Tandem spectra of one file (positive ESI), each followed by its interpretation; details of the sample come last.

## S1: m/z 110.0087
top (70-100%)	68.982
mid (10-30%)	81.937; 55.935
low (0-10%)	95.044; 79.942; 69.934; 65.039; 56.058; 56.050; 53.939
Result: Likely inorganic or metal-containing ion.

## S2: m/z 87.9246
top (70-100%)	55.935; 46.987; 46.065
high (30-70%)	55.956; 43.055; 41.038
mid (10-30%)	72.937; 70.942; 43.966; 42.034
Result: Unassigned.

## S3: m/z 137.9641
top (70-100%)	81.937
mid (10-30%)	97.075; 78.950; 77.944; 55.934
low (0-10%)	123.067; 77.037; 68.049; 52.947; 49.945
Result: Likely inorganic or metal-containing ion.

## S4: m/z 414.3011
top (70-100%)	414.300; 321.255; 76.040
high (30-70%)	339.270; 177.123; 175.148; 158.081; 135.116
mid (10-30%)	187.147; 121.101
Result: The ion is C26H40NO3+.

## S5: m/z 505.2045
top (70-100%)	329.172 [C18H26NaO4+ loss of C6H8O6]
high (30-70%)	505.204 [C24H34NaO10+ precursor]
mid (10-30%)	330.173
low (0-10%)	453.838; 415.411; 371.174; 331.052; 311.028; 302.956; 199.019
Result: Tentative composition C24H34NaO10+. A better scan would help confirm this.

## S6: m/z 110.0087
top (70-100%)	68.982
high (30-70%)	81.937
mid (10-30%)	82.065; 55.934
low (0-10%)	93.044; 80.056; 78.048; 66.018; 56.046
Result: Likely inorganic or metal-containing ion.

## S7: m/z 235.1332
top (70-100%)	189.129; 157.102 [C12H13+ loss of C2H6O3]; 121.065 [C8H9O+ loss of C6H10O2]; 109.065 [C7H9O+ loss of C7H10O2]; 81.070 [C6H9+ loss of C8H10O3]
high (30-70%)	175.111 [C12H15O+ loss of C2H4O2]; 143.083; 133.101 [C10H13+ loss of C4H6O3]; 97.065 [C6H9O+ loss of C8H10O2]; 91.054 [C7H7+ loss of C7H12O3]
Result: Likely formula C14H18O3 ([M+H]+, ion C14H19O3+).
Possible structures for C14H18O3 [M+H]+ (probability): CC1CCC2CC(=O)OC2C2(C)C(=O)C=CC12 (17%) | CC1=CCC23OC2(C)CCC2CC(=O)OC2C13 (7%) | something else (76%)

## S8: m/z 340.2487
top (70-100%)	85.029 [C4H5O2+]
mid (10-30%)	340.249 [C19H34NO4+ precursor]; 219.174 [C15H23O+ loss of C4H11NO3]; 59.074
low (0-10%)	281.171; 144.101; 95.085 [C7H11+]; 86.032; 81.069 [C6H9+]; 69.069 [C5H9+]
Result: A weak lead: CAR 12:2, C19H33NO4, [M+H]+.

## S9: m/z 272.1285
top (70-100%)	201.054 [C12H9O3+ (piece *C(=O)C=CC=Cc1ccc2c(c1)OCO2)]
high (30-70%)	135.043 [C8H7O2+ loss of C8H11NO]
mid (10-30%)	272.127 [C16H18NO3+ precursor]; 171.044 [C11H7O2+ loss of C5H11NO]; 143.048; 98.060 [C5H8NO+ (piece *C(=O)N1CCCC1)]
low (0-10%)	173.060 [C11H9O2+ (piece *C=CC=Cc1ccc2c(c1)OCO2)]; 164.871; 115.054 [C9H7+ loss of C7H11NO3]; 72.082
Result: [M+H]+ of C16H17NO3, probably Piperyline, O=C(C=CC=Cc1ccc2c(c1)OCO2)N1CCCC1. Likely class: Benzodioxoles.
Possible structures for C16H17NO3 [M+H]+ (probability): Piperyline, O=C(C=CC=Cc1ccc2c(c1)OCO2)N1CCCC1 (89%) | something else (11%)

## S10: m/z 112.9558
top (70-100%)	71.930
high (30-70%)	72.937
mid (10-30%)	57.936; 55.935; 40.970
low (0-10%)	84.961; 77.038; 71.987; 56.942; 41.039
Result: Likely inorganic or metal-containing ion.

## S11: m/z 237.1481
top (70-100%)	97.065 [C6H9O+ loss of C8H12O2]
high (30-70%)	191.143 [C13H19O+ loss of CH2O2]; 135.079; 131.086 [C10H11+ loss of C4H10O3]; 123.079; 93.069 [C7H9+ loss of C7H12O3]; 91.054 [C7H7+ loss of C7H14O3]; 79.054 [C6H7+ loss of C8H14O3]; 67.054 [C5H7+ loss of C9H14O3]; 43.055 [C3H7+ loss of C11H14O3]
Result: Tentative composition C14H21O3+.

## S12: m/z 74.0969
top (70-100%)	46.066 [C2H8N+ loss of C2H4]
mid (10-30%)	56.934; 44.050 [C2H6N+ loss of C2H6]
low (0-10%)	74.097 [C4H12N+ precursor]; 58.065; 55.934; 46.257; 45.059; 41.958
Result: The ion is C4H12N+. Likely class: Organonitrogen compounds. A better scan would help confirm this.

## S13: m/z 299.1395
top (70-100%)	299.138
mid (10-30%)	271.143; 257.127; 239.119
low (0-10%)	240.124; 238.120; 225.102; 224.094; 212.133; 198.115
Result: Candidate ion formulas, none certain: C17H19N2O3+ (47% of fragment height). If right, neutral C17H18N2O3, [M+H]+. Under C17H19N2O3+: fragment formulas: 271.143 C16H19N2O2+, 257.127 C15H17N2O2+, 239.119 C15H15N2O+, 225.102 C14H13N2O+. Precursor loses CO to 271.143, C2H2O to 257.127, C2H4O2 to 239.119.

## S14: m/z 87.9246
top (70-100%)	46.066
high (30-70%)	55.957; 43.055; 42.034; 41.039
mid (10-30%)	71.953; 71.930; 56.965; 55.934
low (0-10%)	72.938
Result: No annotation.

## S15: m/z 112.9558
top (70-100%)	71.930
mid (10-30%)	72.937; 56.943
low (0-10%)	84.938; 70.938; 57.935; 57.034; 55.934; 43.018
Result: Likely inorganic or metal-containing ion.

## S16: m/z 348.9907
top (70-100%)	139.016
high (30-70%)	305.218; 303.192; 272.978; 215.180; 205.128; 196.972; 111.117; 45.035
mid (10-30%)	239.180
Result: Tentative composition C9H18Cl3NaO4P+.

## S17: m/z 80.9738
top (70-100%)	62.963 [CClO+ loss of H2O]
mid (10-30%)	80.973 [CH2ClO2+ precursor]; 41.039
low (0-10%)	79.052; 77.041; 63.971; 54.041; 53.039
Result: [M+H]+ of CHClO2; best candidate, uncertain: Chloroformic acid, O=C(O)Cl.
Possible structures for CHClO2 [M+H]+ (probability): Chloroformic acid, O=C(O)Cl (52%) | something else (48%)

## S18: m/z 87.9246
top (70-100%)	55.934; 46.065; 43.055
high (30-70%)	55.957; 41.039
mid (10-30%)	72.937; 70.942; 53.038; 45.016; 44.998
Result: Unknown.

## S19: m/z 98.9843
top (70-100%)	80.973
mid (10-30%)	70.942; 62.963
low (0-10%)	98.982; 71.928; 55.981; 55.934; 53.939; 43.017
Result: Likely inorganic or metal-containing ion.

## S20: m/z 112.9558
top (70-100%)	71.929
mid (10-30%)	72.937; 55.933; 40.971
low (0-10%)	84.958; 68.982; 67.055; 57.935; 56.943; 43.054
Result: Likely inorganic or metal-containing ion.

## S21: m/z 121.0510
top (70-100%)	121.051 [C5H5N4+ precursor]
high (30-70%)	94.040 [C4H4N3+ loss of HCN]
mid (10-30%)	67.029 [C3H3N2+ loss of C2H2N2]
low (0-10%)	92.901; 79.053; 77.038; 69.044; 60.987; 52.018 [C3H2N+ loss of C2H3N3]; 43.029
Result: [M+H]+ of C5H4N4, probably Purine, c1ncc2nc[nH]c2n1.
Possible structures for C5H4N4 [M+H]+ (probability): Purine, c1ncc2nc[nH]c2n1 (86%) | something else (14%)

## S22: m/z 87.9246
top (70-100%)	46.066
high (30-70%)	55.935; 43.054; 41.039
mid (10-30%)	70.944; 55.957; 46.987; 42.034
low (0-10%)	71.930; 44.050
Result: No annotation.

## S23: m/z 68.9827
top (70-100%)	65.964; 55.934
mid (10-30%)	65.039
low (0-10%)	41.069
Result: Likely inorganic or metal-containing ion.

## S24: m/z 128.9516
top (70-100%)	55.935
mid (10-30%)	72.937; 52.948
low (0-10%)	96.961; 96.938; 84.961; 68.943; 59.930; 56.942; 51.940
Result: Likely inorganic or metal-containing ion.

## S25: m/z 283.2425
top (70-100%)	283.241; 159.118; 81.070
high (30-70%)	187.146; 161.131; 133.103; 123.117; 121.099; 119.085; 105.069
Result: Tentative composition C21H31+.

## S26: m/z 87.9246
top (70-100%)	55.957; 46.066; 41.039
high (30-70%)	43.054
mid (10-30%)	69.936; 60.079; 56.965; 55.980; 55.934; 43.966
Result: Unassigned.

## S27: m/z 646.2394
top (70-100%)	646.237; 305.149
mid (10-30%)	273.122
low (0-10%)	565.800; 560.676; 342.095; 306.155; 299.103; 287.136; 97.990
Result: Not annotated.

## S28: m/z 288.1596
top (70-100%)	288.159; 135.044
high (30-70%)	86.096
mid (10-30%)	165.874; 153.113; 112.078
low (0-10%)	197.063; 138.090; 129.099; 84.082
Result: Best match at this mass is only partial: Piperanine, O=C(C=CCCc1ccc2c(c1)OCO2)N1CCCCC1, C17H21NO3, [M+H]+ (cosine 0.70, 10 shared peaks). Candidate ion formulas, none certain: C17H22NO3+ (29% of fragment height). By mass alone: 153.113 C7H13N4+, 86.096 C5H12N+. Often a marker: 86.096 (leucine or isoleucine immonium); isomers are possible.

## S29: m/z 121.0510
top (70-100%)	121.051 [C5H5N4+ precursor]
high (30-70%)	94.040 [C4H4N3+ loss of HCN]
mid (10-30%)	67.029 [C3H3N2+ loss of C2H2N2]
low (0-10%)	79.943; 77.039; 75.003; 62.982; 52.019 [C3H2N+ loss of C2H3N3]; 43.029
Result: [M+H]+ of C5H4N4, probably Purine, c1ncc2nc[nH]c2n1.
Possible structures for C5H4N4 [M+H]+ (probability): Purine, c1ncc2nc[nH]c2n1 (86%) | something else (14%)

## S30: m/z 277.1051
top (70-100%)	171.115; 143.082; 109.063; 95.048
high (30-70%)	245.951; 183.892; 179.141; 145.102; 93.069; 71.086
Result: By mass alone: 145.102 C11H13+, 143.082 C6H11N2O2+, 93.069 C7H9+, 71.086 C5H11+.

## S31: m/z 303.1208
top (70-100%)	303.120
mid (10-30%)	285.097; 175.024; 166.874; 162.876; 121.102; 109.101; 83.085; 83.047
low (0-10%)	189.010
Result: Tentative composition C15H20NaO5+.

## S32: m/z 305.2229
top (70-100%)	189.127 [C13H17O+ loss of C5H12N2O]; 57.070 [C4H9+]
high (30-70%)	245.189 [C17H25O+ loss of CH4N2O]
mid (10-30%)	305.220 [C18H29N2O2+ precursor]; 207.092; 133.065 [C9H9O+ loss of C9H20N2O]
low (0-10%)	190.130; 97.101; 93.068; 73.040 [C2H5N2O+]
Result: Likely formula C18H28N2O2 ([M+H]+, ion C18H29N2O2+).

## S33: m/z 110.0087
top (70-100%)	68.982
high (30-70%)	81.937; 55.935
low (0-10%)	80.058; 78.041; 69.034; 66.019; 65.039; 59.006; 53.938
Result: Likely inorganic or metal-containing ion.

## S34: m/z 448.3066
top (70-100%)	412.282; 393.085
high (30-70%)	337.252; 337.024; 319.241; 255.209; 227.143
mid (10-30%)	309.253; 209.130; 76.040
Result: By mass alone: 76.040 C2H6NO2+.

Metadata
Organism or sample type: Homo sapiens
Acquired on: 6545 Q-TOF LC/MS
Study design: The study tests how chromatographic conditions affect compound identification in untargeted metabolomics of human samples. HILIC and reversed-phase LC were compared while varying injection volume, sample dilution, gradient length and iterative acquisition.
Run details: dose: 15 uL injection
Title: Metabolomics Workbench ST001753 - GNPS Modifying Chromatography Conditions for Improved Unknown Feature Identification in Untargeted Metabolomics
